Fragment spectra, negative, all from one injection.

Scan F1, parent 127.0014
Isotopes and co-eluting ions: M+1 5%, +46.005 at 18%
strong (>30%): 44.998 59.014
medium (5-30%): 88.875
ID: Likely salt cluster ion: C3H4O4Na-. This scan alone may not settle the call. Retention 11.2 min. CE 77.

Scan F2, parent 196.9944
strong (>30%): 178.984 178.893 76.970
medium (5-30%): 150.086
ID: Likely inorganic or metal-containing ion. This scan alone may not settle the call. Retention 11.2 min. CE 77.

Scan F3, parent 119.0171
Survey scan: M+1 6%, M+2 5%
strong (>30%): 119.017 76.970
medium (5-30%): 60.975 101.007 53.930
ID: Ion formula probably C4H7O2S-. Likely class: Sulfonyls. Retention 11.1 min. CE 77.
Fragment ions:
m/z 60.975 CHOS-
m/z 76.970 CHO2S-
m/z 101.007 C4H5OS-
m/z 119.017 C4H7O2S- precursor

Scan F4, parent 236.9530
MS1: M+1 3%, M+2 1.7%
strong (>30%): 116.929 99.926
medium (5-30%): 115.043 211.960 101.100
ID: Likely inorganic or metal-containing ion. This scan alone may not settle the call. Retention 11.2 min. CE 77.

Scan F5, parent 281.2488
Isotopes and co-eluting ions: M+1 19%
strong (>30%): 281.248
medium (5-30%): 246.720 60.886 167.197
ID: Ion formula C18H33O2-; adduct and structure open. This scan alone may not settle the call. Retention 11.2 min. CE 77.

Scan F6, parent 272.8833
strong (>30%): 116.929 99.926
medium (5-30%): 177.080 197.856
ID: Likely inorganic or metal-containing ion. Retention 11.1 min. CE 77.

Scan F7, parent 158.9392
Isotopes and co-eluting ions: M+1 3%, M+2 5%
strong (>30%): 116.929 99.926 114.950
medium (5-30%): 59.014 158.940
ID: Likely inorganic or metal-containing ion. Retention 11.2 min. CE 77.

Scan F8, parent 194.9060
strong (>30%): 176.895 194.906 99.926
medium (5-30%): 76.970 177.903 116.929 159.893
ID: Likely inorganic or metal-containing ion. Retention 11.1 min. CE 77.

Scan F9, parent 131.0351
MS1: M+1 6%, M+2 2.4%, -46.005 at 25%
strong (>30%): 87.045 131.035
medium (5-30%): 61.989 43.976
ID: Ion formula probably C5H7O4-. Retention 11.1 min. CE 77.
Fragment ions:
m/z 87.045 C4H7O2-
m/z 131.035 C5H7O4- precursor

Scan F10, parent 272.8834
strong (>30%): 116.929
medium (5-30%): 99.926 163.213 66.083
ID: Likely inorganic or metal-containing ion. Retention 11.2 min. CE 77.

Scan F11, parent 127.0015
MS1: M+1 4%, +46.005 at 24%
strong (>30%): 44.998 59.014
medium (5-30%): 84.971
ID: Likely salt cluster ion: C3H4O4Na-. This scan alone may not settle the call. Retention 11.2 min. CE 77.

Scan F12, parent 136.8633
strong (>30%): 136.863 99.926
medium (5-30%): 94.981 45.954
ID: Likely inorganic or metal-containing ion. This scan alone may not settle the call. The spectrum may be mixed. Retention 11.2 min. CE 77.

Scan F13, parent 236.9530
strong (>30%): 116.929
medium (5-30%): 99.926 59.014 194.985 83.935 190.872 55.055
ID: Likely inorganic or metal-containing ion. This scan alone may not settle the call. Retention 11.1 min. CE 77.

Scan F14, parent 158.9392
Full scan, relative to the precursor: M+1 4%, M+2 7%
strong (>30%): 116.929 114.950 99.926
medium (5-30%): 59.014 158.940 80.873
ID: Likely inorganic or metal-containing ion. Retention 11.1 min. CE 77.

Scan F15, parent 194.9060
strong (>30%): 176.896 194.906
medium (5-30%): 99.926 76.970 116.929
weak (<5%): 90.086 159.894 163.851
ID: Likely inorganic or metal-containing ion. Retention 11.2 min. CE 77.

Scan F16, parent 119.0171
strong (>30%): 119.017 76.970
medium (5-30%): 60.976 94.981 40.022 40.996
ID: Likely inorganic or metal-containing ion. Retention 11.2 min. CE 77.

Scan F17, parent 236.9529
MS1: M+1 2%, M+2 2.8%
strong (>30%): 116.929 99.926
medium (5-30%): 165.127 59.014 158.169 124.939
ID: Likely inorganic or metal-containing ion. This scan alone may not settle the call. Retention 11.2 min. CE 77.

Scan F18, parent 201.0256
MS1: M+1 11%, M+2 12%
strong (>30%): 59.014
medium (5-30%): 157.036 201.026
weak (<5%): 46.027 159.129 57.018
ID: Ranked ion formulas (unconfirmed): C5H13O4S2- (score 0.22, explains 58%). Retention 11.2 min. CE 77.

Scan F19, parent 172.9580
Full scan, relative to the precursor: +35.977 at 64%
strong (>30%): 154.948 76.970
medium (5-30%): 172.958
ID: Ion formula probably C2H5O5S2-. This scan alone may not settle the call. Retention 11.1 min. CE 77.
Fragment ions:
m/z 76.970 CHO2S-
m/z 154.948 C2H3O4S2-
m/z 172.958 C2H5O5S2- precursor

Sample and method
Instrument: Thermo Orbitrap Exploris 240
Run details: run type: blank; material: Bacterial cells
Data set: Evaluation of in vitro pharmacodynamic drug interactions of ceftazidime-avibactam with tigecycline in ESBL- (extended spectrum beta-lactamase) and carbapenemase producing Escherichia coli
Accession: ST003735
